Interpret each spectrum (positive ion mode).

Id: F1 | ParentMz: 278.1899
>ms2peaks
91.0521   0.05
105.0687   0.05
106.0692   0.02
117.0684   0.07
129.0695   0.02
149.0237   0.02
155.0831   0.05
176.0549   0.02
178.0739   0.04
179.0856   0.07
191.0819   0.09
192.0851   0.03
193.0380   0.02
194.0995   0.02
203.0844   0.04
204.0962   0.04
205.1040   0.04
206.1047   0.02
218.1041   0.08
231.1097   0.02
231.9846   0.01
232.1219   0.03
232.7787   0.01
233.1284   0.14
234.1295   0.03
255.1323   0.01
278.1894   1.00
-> Ion formula C20H24N+; adduct and structure open. This scan alone may not settle the call. Retention 4.2 min.

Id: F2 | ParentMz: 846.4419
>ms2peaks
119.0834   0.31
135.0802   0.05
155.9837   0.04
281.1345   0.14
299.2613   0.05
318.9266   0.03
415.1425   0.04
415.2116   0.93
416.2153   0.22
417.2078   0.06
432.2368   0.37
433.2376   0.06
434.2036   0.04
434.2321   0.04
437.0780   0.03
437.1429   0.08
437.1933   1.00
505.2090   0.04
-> Ion formula probably C48H64NO12+. This ion alone may not settle the call. Confidence 0.71. Retention 5.2 min.
Peak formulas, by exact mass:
119.0834 = C9H11+
135.0802 = C9H11O+
415.1425 = C33H19+
432.2368 = C24H34NO6+
434.2036 = C19H32NO10+
437.1429 = C21H25O10+
505.2090 = C26H33O10+

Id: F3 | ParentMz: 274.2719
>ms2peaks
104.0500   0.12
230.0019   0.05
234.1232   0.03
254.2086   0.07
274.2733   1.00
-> Ion formula probably C16H36NO2+. This scan alone may not settle the call. Retention 4.7 min.

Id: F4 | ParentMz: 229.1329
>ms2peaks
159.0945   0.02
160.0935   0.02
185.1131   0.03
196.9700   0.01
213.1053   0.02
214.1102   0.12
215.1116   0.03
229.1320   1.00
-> Ion formula C14H17N2O+; adduct and structure open. This scan alone may not settle the call. Retention 4.1 min.

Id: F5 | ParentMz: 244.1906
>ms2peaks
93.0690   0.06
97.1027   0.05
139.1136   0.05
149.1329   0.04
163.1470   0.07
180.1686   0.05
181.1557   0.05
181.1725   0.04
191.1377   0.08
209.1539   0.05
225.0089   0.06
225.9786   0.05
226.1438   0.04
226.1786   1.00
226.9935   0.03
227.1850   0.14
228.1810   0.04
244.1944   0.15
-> C13H26NO3+; most likely C13H25NO3 as [M+H]+. No structure assigned. This scan alone may not settle the call. Confidence 0.76. Retention 4.1 min.
Peak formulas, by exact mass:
93.0690 = C7H9+
163.1470 = C12H19+ (CH7NO3 lost)
209.1539 = C13H21O2+ (H2O + NH3 lost)
226.1786 = C13H24NO2+ (H2O lost)
Candidates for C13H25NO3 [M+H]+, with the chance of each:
N-Undecanoylglycine, CCCCCCCCCCC(=O)NCC(=O)O (0.11)
something else (0.89)

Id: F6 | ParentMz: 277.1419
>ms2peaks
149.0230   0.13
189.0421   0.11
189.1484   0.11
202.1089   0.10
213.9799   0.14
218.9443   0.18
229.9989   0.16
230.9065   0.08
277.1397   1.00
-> Ion formula C14H22NaO4+; adduct and structure open. This ion alone may not settle the call. Retention 4.5 min.

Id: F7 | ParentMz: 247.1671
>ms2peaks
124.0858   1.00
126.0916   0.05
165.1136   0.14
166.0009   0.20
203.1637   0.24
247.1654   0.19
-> Ion formula probably C12H19N6+. This scan alone may not settle the call. Confidence 0.73. Retention 5.9 min.
Peak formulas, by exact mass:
124.0858 = C6H10N3+
165.1136 = C8H13N4+ (C4H6N2 lost)
247.1654 = C12H19N6+ (precursor)

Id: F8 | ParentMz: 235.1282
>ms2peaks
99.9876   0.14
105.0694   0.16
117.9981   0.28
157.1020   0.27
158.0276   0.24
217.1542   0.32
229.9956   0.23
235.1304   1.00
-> Ion formula C12H20NaO3+; adduct and structure open. This ion alone may not settle the call. Retention 4.9 min.

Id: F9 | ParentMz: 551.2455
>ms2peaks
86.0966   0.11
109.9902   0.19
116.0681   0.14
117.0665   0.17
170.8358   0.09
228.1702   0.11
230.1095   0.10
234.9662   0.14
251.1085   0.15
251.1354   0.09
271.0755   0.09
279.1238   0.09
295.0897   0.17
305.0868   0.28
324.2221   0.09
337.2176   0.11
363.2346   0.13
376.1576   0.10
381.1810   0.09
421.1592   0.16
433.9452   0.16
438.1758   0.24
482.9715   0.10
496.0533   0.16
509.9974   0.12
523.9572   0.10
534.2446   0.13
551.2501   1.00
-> Low-mass fragments fit 86.0966 C5H12N+. Commonly read as 86.0966 (leucine or isoleucine immonium), though other structures fit. Retention 3.9 min.

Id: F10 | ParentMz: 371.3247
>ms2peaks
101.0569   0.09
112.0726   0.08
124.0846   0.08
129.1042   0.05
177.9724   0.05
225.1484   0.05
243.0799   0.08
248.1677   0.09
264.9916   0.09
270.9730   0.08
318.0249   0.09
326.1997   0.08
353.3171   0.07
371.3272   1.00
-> Ion formula C21H43N2O3+; adduct and structure open. This scan alone may not settle the call. Retention 5.3 min.

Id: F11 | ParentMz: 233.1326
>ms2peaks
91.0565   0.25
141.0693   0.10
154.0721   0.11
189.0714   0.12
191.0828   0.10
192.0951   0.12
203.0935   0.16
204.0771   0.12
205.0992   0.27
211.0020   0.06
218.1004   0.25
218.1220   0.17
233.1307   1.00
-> Ion formula C18H17+; adduct and structure open. This scan alone may not settle the call. Retention 4.1 min.

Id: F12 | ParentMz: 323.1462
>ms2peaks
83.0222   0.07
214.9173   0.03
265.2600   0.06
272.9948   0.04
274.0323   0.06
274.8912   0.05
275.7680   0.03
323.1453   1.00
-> Ion formula probably C15H24NaO6+. This scan alone may not settle the call. Retention 4.9 min.

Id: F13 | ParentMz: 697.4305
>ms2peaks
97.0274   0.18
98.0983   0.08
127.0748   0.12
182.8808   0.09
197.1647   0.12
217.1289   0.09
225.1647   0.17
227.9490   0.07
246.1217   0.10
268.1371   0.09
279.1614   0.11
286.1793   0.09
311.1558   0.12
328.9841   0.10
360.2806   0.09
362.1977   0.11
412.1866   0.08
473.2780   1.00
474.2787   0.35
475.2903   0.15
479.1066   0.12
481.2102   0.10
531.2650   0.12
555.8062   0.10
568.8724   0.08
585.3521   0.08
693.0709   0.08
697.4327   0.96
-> C37H57N6O7+; most likely C37H56N6O7 as [M+H]+. No structure assigned. Class: Polypeptides. This scan alone may not settle the call. Confidence 0.84. Retention 4.3 min.
Peak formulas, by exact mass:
97.0274 = C5H5O2+
127.0748 = C7H11O2+
197.1647 = C11H21N2O+
217.1289 = C8H17N4O3+
246.1217 = C13H16N3O2+
279.1614 = C17H19N4+
286.1793 = C18H24NO2+
412.1866 = C22H26N3O5+
481.2102 = C25H29N4O6+
697.4327 = C37H57N6O7+ (precursor)

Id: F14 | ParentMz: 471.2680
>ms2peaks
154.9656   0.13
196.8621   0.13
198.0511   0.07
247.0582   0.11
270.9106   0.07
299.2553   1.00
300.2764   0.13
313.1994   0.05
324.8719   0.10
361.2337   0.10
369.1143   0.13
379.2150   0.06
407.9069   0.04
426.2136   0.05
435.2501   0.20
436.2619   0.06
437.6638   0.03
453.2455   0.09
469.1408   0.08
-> Probably LPG 15:0, C21H43O9P, as [M+H]+. This scan alone may not settle the call. Confidence 0.72. Retention 5.6 min.
Peak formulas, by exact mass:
299.2553 = C18H35O3+
435.2501 = C21H40O7P+ (2 H2O lost)

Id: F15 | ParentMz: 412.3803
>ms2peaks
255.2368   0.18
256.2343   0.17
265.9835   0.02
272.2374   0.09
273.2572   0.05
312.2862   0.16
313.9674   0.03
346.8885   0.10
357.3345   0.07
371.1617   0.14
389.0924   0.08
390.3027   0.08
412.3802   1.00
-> Ion formula probably C25H50NO3+. This scan alone may not settle the call. Retention 6.0 min.

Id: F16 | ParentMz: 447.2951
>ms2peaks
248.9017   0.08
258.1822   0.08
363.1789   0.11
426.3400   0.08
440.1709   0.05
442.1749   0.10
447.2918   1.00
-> Ion formula probably C21H44NaO8+. This ion alone may not settle the call. Retention 4.1 min.

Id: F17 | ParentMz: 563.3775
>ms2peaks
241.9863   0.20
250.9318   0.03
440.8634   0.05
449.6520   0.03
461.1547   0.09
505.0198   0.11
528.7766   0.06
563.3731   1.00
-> Ion formula probably C27H56NaO10+. This ion alone may not settle the call. Retention 4.8 min.

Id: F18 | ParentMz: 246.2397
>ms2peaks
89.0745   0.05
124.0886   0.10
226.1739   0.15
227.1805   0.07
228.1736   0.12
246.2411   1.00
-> Ion formula probably C14H32NO2+. This scan alone may not settle the call. Retention 4.1 min.

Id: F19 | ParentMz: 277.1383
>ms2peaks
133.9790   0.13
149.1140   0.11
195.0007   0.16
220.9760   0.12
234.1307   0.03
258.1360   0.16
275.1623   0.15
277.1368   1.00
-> Ion formula C14H22NaO4+; adduct and structure open. This ion alone may not settle the call. Retention 4.5 min.

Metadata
Sample origin: Staphylococcus aureus
Mass spectrometer: maXis
Preparation in this study: Extraction with 50/50 ethyl acetate/methanol, cleanup on Oasis HLB SPE cartridges (30 mg), LC-MS/MS on a maXis instrument.
Sample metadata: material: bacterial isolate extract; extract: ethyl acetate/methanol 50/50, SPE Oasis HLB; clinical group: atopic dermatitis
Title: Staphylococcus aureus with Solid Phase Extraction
